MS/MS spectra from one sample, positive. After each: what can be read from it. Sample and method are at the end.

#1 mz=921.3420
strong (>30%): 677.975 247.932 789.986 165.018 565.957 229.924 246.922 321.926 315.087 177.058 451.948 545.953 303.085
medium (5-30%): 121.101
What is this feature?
Best ion formula, uncertain: C44H57O21+. Another ion of the same compound would help confirm this. Some main peaks are unassigned, so the spectrum may be mixed. Retention time: 212 s.

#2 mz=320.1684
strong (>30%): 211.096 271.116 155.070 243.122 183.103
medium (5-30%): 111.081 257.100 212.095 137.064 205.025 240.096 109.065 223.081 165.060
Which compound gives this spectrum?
Ion C14H26NO7+, likely [M+NH4]+ of C14H22O7; structure open. This scan alone may not settle the call. Estimated probability 0.91. Retention time: 289 s.
Peaks: 109.065 C7H9O+ | 111.081 C7H11O+ | 155.070 C8H11O3+ | 183.103 C10H15O3+ | 211.096 C11H15O4+ | 223.081 C8H15O7+ | 243.122 C12H19O5+ | 257.100 C12H17O6+ | 271.116 C13H19O6+

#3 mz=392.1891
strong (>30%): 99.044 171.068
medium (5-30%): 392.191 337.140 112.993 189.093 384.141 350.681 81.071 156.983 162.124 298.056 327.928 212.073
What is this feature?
Small ions: 81.071 C6H9+. Ranked ion formulas (unconfirmed): C21H30NO4S+ 0.18. Retention time: 246 s.

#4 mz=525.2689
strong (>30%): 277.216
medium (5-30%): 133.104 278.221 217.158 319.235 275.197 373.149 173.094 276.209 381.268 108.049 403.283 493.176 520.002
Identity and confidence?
Best ion formula, uncertain: C27H41O10+. The call may need more than this one scan. Estimated probability 0.55. Retention time: 285 s.
Peaks: 173.094 C12H13O+ | 217.158 C15H21O+ | 275.197 C18H27O2+ | 277.216 C18H29O2+ | 373.149 C17H25O9+ | 403.283 C25H39O4+

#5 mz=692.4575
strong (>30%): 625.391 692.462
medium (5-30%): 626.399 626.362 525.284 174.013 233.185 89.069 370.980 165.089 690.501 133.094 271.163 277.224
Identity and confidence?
Small ions: 89.069 C3H9N2O+. Retention time: 837 s.

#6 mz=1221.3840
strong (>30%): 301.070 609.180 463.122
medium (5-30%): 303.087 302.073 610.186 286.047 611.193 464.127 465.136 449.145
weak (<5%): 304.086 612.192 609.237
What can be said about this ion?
Composition C56H69O30+; not identified further. This scan alone may not settle the call. Estimated probability 0.98. Retention time: 168 s.
Peaks: 301.070 C16H13O6+ | 303.087 C16H15O6+ | 463.122 C22H23O11+
Ranked candidates for C28H34O15 [2M+H]+: Neohesperidin, COc1ccc(C2CC(=O)c3c(O)cc(OC4OC(CO)C(O)C(O)C4OC4OC(C)C(O)C(O)C4O)cc3O2)cc1O 18% | Hesperidin, COc1ccc(C2CC(=O)c3c(O)cc(OC4OC(COC5OC(C)C(O)C(O)C5O)C(O)C(O)C4O)cc3O2)cc1O 11% | not listed 71%

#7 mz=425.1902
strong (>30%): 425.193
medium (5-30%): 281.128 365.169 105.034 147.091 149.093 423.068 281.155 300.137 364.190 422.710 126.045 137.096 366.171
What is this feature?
Precursor loses C2H4O2 to 365.169. Ranked ion formulas (unconfirmed): C24H29N2O3S+ 0.09. Retention time: 114 s.

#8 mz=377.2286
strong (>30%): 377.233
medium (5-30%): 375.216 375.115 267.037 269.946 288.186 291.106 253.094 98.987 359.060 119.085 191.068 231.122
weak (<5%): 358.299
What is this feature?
Small ions: 119.085 C9H11+. Retention time: 379 s.

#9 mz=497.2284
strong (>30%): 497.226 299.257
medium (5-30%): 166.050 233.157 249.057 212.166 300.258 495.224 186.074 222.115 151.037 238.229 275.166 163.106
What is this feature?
Small ions: 163.106 C6H15N2O3+. Retention time: 180 s.

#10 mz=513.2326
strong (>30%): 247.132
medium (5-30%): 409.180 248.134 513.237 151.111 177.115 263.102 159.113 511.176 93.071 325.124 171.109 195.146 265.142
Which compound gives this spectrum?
Small ions: 93.071 C7H9+. Retention time: 139 s.

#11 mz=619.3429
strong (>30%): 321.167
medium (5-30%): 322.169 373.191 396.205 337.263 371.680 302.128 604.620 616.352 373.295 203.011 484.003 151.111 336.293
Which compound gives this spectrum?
Best ion formula, uncertain: C32H52NaO10+. Another ion of the same compound would help confirm this. Estimated probability 0.65. Retention time: 268 s.
Peaks: 151.111 C10H15O+ | 373.295 C21H41O5+

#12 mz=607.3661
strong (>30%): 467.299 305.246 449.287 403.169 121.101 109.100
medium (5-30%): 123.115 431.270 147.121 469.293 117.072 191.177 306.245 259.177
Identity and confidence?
Small ions: 121.101 C9H13+. Retention time: 249 s.

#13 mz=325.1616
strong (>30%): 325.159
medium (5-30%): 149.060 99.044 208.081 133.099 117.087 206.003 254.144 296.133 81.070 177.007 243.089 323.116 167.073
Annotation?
Small ions: 81.070 C6H9+. Retention time: 175 s.

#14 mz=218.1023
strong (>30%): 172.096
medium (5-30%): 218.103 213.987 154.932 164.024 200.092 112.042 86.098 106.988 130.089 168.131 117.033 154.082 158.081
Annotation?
Best ion formula, uncertain: C9H16NO5+. Class: Carboxylic acids and derivatives. Estimated probability 0.80. Retention time: 107 s.
Peaks: 117.033 C8H5O+ | 158.081 C7H12NO3+ | 172.096 C8H14NO3+ | 200.092 C9H14NO4+ | 218.103 precursor
Ranked candidates for C9H15NO5 [M+H]+: 2-[(2-carboxyacetyl)amino]-4-methylpentanoic acid, CC(C)CC(NC(=O)CC(=O)O)C(=O)O (in silico) 11% | not listed 89%

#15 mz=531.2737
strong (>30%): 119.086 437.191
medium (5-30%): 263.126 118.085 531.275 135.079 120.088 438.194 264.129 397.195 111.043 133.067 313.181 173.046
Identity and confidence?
Small ions: 119.086 C9H11+, 118.085 C5H12NO2+. Retention time: 369 s.

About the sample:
Species: Citrus sinensis
Acquired on: maXis 4G
Study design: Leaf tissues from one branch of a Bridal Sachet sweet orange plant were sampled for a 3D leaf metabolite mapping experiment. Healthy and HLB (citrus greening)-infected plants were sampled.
Extract: ethanol (100%)
Material: leaf
Title: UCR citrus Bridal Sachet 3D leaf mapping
